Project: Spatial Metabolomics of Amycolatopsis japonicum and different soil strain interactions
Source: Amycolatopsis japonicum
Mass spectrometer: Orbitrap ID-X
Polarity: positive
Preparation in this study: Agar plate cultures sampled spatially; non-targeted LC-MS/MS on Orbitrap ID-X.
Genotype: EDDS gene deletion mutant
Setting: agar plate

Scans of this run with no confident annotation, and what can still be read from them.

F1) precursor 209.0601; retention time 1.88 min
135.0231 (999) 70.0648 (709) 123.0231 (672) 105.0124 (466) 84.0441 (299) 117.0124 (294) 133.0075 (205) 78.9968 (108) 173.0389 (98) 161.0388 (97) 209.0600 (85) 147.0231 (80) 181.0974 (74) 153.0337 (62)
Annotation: By mass alone: 84.0441 C4H6NO+, 70.0648 C4H8N+.

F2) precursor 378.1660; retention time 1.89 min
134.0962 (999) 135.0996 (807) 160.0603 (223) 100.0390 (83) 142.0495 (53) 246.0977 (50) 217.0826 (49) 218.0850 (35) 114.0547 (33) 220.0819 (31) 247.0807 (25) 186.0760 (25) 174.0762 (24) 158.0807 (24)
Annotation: [M+H]+ of C18H23N3O6; a weak lead is imidaprilat, CC(NC(CCc1ccccc1)C(=O)O)C(=O)N1C(=O)N(C)CC1C(=O)O or something close to it.
Candidates for C18H23N3O6 [M+H]+, with the chance of each: imidaprilat, CC(NC(CCc1ccccc1)C(=O)O)C(=O)N1C(=O)N(C)CC1C(=O)O 0.67 | none of these 0.33
Peaks: 100.0390 C4H6NO2+ | 134.0962 C9H12N+ | 142.0495 C6H8NO3+ | 160.0603 C6H10NO4+

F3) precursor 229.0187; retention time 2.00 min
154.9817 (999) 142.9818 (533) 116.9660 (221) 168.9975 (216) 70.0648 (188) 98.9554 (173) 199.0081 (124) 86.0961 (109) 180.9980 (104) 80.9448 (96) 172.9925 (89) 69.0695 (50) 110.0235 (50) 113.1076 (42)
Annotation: Precursor loses CH2O to 199.0081, C2H4O2 to 168.9975.

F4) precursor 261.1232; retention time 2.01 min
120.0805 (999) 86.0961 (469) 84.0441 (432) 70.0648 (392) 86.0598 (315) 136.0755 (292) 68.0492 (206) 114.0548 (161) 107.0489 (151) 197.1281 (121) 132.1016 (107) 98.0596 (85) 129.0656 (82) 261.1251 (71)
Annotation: [M+H]+ of C14H16N2O3; probably cyclo(tyrosyl-prolyl), O=C1NC(Cc2ccc(O)cc2)C(=O)N2CCCC12 or a near isomer. Class: Carboxylic acids and derivatives.
Candidates for C14H16N2O3 [M+H]+, with the chance of each: cyclo(Phe-4-Hyp), O=C1C(Cc2ccccc2)N=C(O)C2CC(O)CN12 0.28 | cyclo(tyrosyl-prolyl), O=C1NC(Cc2ccc(O)cc2)C(=O)N2CCCC12 0.25 | cyclo(-L-Phe-D-6-Hyp), O=C1C(Cc2ccccc2)N=C(O)C2(O)CCCN12 0.12 | none of these 0.35
Peaks: 68.0492 C4H6N+ | 70.0648 C4H8N+ | 84.0441 C4H6NO+ | 86.0598 C4H8NO+ | 86.0961 C5H12N+ | 98.0596 C5H8NO+ | 107.0489 C7H7O+ | 114.0548 C5H8NO2+ | 120.0805 C8H10N+ | 129.0656 C5H9N2O2+ | 136.0755 C8H10NO+ | 261.1251 C14H17N2O3+ precursor

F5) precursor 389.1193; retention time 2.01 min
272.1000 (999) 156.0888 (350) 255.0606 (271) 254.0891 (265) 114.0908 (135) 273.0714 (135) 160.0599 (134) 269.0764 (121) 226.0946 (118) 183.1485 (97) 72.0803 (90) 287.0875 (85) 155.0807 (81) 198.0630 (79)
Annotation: Ion formula probably C15H21N2O10+.
Peaks: 72.0803 C4H10N+ | 114.0908 C6H12NO+ | 155.0807 C7H11N2O2+ | 160.0599 C6H10NO4+ | 226.0946 C10H14N2O4+• | 254.0891 C11H14N2O5+• | 255.0606 C10H11N2O6+ | 269.0764 C11H13N2O6+ | 272.1000 C11H16N2O6+• | 273.0714 C10H13N2O7+ | 287.0875 C11H15N2O7+

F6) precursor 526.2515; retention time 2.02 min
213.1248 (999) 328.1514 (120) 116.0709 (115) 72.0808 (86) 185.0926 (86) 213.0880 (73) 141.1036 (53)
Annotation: By mass alone: 116.0709 C5H10NO2+, 72.0808 C4H10N+.

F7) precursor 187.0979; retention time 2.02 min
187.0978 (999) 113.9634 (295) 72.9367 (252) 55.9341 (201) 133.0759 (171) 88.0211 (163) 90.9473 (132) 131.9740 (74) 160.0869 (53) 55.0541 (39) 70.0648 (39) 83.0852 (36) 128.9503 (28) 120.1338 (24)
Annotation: Precursor loses HCN to 160.0869. By mass alone: 133.0759 C8H9N2+, 83.0852 C6H11+, 70.0648 C4H8N+, 55.0541 C4H7+.

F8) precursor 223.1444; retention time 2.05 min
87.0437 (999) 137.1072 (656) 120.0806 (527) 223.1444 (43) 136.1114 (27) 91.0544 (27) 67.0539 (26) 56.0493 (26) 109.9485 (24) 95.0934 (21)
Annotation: Ion formula probably C12H19N2O2+.
Peaks: 87.0437 C4H7O2+ | 120.0806 C8H10N+ | 137.1072 C8H13N2+ (loss of C4H6O2) | 223.1444 C12H19N2O2+ precursor

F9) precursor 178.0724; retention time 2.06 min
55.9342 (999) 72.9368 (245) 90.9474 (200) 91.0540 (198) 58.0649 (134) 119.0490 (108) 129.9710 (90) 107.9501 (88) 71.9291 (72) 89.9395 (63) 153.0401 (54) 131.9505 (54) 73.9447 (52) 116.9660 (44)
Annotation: By mass alone: 58.0649 C3H8N+.

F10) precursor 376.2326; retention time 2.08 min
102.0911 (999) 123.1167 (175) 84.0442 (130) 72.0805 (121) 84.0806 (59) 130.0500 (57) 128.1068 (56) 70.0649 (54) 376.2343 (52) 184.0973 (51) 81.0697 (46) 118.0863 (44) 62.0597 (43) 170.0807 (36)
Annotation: Ranked ion formulas (unconfirmed): C18H34NO7+ (89% of fragment height). Under C18H34NO7+: fragments: 184.0973 C9H14NO3+, 123.1167 C9H15+, 81.0697 C6H9+.

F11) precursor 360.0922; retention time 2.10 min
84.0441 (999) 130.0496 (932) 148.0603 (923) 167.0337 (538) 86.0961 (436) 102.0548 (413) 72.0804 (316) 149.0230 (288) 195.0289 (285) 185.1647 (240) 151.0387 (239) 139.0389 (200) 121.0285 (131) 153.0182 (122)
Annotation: Ranked ion formulas (unconfirmed): C14H18NO10+ (95% of fragment height). Under C14H18NO10+: assigned ions: 195.0289 C9H7O5+, 167.0337 C8H7O4+, 153.0182 C7H5O4+, 151.0387 C8H7O3+, 149.0230 C8H5O3+, 148.0603 C5H10NO4+, 139.0389 C7H7O3+, 130.0496 C5H8NO3+, 121.0285 C7H5O2+, 102.0548 C4H8NO2+, 86.0961 C5H12N+, 84.0441 C4H6NO+, 72.0804 C4H10N+.

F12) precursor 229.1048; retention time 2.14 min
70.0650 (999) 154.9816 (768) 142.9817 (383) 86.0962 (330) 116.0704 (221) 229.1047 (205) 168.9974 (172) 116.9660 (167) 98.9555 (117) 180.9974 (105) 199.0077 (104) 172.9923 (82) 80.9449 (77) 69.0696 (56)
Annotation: By mass alone: 86.0962 C5H12N+, 70.0650 C4H8N+, 69.0696 C5H9+.

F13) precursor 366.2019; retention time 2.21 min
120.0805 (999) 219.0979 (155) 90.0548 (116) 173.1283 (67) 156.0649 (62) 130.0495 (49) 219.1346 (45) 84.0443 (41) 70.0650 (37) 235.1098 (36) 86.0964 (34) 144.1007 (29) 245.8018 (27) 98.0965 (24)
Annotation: Ion formula probably C18H28N3O5+.
Candidates for C18H27N3O5 [M+H]+, with the chance of each: Phe-Ile-Ser, CCC(C)C(NC(=O)C(N)Cc1ccccc1)C(=O)NC(CO)C(=O)O 0.05 | Phe-Thr-Val, CC(C)C(NC(=O)C(NC(=O)C(N)Cc1ccccc1)C(C)O)C(=O)O 0.04 | Phe-Ser-Ile, CCC(C)C(NC(=O)C(CO)NC(=O)C(N)Cc1ccccc1)C(=O)O 0.04 | none of these 0.87
Peaks: 84.0443 C4H6NO+ | 90.0548 C3H8NO2+ | 120.0805 C8H10N+ | 130.0495 C5H8NO3+ | 156.0649 C7H10NO3+ | 173.1283 C8H17N2O2+ | 219.0979 C8H15N2O5+

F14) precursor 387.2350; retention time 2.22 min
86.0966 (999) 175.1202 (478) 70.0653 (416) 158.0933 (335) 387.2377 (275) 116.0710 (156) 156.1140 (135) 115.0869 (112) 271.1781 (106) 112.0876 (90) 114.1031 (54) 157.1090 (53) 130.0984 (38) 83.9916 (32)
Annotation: Ion formula probably C16H31N6O5+. Another ion of the same compound would help confirm this.
Peaks: 70.0653 C4H8N+ | 86.0966 C5H12N+ | 112.0876 C5H10N3+ | 114.1031 C5H12N3+ | 115.0869 C5H11N2O+ | 116.0710 C5H10NO2+ | 387.2377 C16H31N6O5+ precursor

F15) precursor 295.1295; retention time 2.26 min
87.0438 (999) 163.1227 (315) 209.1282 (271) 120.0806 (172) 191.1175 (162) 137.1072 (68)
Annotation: Ranked ion formulas (unconfirmed): C14H19N2O5+ (97% of fragment height). Top candidate: [M+H]+ of C14H18N2O5. Under C14H19N2O5+: main product ions: 209.1282 C11H17N2O2+, 191.1175 C11H15N2O+, 163.1227 C10H15N2+, 137.1072 C8H13N2+, 120.0806 C8H10N+, 87.0438 C4H7O2+. Precursor loses C3H2O3 to 209.1282.
